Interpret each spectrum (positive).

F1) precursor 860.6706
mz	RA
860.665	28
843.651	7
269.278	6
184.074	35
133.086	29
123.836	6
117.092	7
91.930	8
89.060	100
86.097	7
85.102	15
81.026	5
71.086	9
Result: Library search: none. No formula scored well. By mass alone: 89.060 C4H9O2+, 86.097 C5H12N+, 85.102 C6H13+, 71.086 C5H11+. Eluted at 419 s.

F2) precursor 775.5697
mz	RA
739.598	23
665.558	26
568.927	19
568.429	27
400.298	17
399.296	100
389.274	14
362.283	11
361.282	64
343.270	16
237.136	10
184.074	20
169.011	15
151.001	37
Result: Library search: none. No formula scored well. Neutral losses: HCl to 739.598. Eluted at 405 s.

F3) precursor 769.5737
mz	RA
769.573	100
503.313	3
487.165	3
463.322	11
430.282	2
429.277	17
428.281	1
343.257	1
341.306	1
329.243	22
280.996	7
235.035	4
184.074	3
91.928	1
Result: A weak lead: PA 39:0, C42H83O8P, [M+Na]+. This ion alone may not settle the call. Estimated probability 0.57. Eluted at 408 s.
Annotated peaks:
769.573: precursor
341.306: C21H41O3+
235.035: C6H13NaO6P+
184.074: C9H12O4+•

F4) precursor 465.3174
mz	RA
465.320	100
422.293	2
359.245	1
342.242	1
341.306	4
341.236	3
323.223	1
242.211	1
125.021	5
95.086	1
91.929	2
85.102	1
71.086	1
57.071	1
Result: Ion formula probably C25H46NaO6+. Eluted at 402 s.
Annotated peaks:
465.320: precursor
341.306: C21H41O3+ loss of C4H5NaO3
341.236: C19H33O5+ loss of C6H13NaO
125.021: C4H6NaO3+
95.086: C7H11+
85.102: C6H13+
71.086: C5H11+
57.071: C4H9+

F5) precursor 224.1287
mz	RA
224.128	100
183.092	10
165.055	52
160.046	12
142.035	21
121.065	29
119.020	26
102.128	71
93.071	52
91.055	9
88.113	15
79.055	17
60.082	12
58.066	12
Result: Composition C12H18NO3+; not identified further. Estimated probability 1.00. Eluted at 421 s.
Annotated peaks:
224.128: precursor
165.055: C9H9O3+ loss of C3H9N
121.065: C8H9O+ loss of C4H9NO2
93.071: C7H9+ loss of C5H9NO3
91.055: C7H7+ loss of C5H11NO3
88.113: C5H14N+ loss of C7H4O3
79.055: C6H7+ loss of C6H11NO3
60.082: C3H10N+ loss of C9H8O3
58.066: C3H8N+ loss of C9H10O3

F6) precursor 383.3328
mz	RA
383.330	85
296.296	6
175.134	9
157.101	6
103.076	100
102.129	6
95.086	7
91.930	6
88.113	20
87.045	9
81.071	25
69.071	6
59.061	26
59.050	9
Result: Ion formula probably C27H43O+. The call may need more than this one scan. Some main peaks are unassigned, so the spectrum may be mixed. Eluted at 432 s.

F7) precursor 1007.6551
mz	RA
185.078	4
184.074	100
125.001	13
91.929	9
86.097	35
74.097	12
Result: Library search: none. No formula scored well. By mass alone: 86.097 C5H12N+, 74.097 C4H12N+. Eluted at 396 s.

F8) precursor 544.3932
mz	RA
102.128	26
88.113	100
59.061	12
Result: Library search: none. No formula scored well. By mass alone: 102.128 C6H16N+, 88.113 C5H14N+, 59.061 C2H7N2+. Eluted at 430 s.

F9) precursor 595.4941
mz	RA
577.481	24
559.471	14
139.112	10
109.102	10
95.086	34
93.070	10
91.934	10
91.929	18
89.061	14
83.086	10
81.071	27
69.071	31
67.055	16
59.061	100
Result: Ion formula probably C36H67O6+. A better scan would help confirm this. Estimated probability 0.85. Eluted at 426 s.
Annotated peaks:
559.471: C36H63O4+ loss of 2 H2O
139.112: C9H15O+
109.102: C8H13+
95.086: C7H11+
93.070: C7H9+
83.086: C6H11+
81.071: C6H9+
69.071: C5H9+
67.055: C5H7+

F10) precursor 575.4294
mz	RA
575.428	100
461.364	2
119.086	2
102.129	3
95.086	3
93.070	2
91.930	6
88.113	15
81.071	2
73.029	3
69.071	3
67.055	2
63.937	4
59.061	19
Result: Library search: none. No formula scored well. By mass alone: 119.086 C9H11+, 102.129 C6H16N+, 95.086 C7H11+, 93.070 C7H9+, 88.113 C5H14N+, 81.071 C6H9+, 73.029 C3H5O2+, 69.071 C5H9+, 67.055 C5H7+, 59.061 C2H7N2+. Eluted at 395 s.

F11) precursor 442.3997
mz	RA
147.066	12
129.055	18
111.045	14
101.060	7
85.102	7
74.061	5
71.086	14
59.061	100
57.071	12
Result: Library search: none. Formula candidates: C25H52N3O3+ (score 0.62, explains 70%). If right, neutral C25H51N3O3, [M+H]+. Under C25H52N3O3+: main product ions: 129.055 C6H9O3+, 111.045 C6H7O2+, 101.060 C5H9O2+, 85.102 C6H13+, 74.061 C3H8NO+, 71.086 C5H11+, 59.061 C2H7N2+, 57.071 C4H9+. Eluted at 437 s.

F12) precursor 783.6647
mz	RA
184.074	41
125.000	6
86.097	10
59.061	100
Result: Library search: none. No formula scored well. By mass alone: 86.097 C5H12N+, 59.061 C2H7N2+. Eluted at 397 s.

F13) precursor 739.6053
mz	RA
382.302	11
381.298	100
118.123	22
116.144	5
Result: Ion formula probably C42H84NaO8+. Estimated probability 0.84. Eluted at 409 s.
Annotated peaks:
381.298: C21H42NaO4+

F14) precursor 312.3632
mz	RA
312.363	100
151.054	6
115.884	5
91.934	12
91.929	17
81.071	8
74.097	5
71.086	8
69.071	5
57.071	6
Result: Ion formula probably C21H46N+. A better scan would help confirm this. Eluted at 420 s.

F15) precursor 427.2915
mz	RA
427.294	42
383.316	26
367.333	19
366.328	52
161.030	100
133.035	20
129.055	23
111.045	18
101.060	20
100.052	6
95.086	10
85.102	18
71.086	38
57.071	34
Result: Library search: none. No formula scored well. By mass alone: 95.086 C7H11+, 85.102 C6H13+, 71.086 C5H11+, 57.071 C4H9+. Eluted at 405 s.

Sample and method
Organism or sample type: Homo sapiens
Instrument: Q-Exactive
Preparation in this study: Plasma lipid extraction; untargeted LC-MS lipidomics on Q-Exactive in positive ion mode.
Material: plasma
Method: positive mode LC-MS, Q-Exactive
Clinical group: early-stage lung cancer
Dataset: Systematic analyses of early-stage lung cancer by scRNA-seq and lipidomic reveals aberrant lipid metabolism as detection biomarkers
